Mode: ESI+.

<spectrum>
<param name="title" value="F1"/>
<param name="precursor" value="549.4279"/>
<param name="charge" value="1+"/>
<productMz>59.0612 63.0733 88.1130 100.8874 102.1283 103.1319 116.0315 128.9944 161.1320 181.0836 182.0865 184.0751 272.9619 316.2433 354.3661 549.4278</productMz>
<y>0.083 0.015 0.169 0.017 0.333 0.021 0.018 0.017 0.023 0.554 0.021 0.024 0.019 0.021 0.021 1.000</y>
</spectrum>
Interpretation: Ion formula probably C32H62KO4+. Another ion of the same compound would help confirm this. Some main peaks are unassigned, so the spectrum may be mixed. RT 9.8 min.

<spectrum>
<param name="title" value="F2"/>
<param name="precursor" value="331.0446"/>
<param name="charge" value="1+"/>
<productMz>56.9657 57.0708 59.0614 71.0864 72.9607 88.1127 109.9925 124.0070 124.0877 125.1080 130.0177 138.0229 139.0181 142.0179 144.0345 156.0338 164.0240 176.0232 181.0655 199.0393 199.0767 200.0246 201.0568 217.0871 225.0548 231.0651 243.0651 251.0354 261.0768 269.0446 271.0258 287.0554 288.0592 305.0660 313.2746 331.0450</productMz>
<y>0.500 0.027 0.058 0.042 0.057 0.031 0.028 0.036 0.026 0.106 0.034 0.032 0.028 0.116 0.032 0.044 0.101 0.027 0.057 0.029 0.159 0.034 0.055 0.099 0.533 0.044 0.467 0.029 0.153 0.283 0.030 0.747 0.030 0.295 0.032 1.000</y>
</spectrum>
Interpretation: Losses from the precursor: CO2 to 287.0554. Fragments with one fitting formula: 125.1080 C7H13N2+, 71.0864 C5H11+, 59.0614 C2H7N2+. RT 9.8 min.

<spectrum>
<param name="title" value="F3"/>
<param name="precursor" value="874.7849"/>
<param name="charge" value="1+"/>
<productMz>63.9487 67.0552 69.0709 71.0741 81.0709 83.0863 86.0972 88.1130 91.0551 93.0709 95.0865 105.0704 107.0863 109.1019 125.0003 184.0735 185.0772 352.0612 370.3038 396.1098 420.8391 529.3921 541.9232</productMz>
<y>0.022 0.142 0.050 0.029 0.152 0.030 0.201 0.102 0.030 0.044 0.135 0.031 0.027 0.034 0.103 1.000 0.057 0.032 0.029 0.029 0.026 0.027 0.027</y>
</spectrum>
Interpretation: Fragments with one fitting formula: 95.0865 C7H11+, 88.1130 C5H14N+, 86.0972 C5H12N+, 81.0709 C6H9+, 69.0709 C5H9+, 67.0552 C5H7+. RT 10.1 min.

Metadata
Species: Homo sapiens
Run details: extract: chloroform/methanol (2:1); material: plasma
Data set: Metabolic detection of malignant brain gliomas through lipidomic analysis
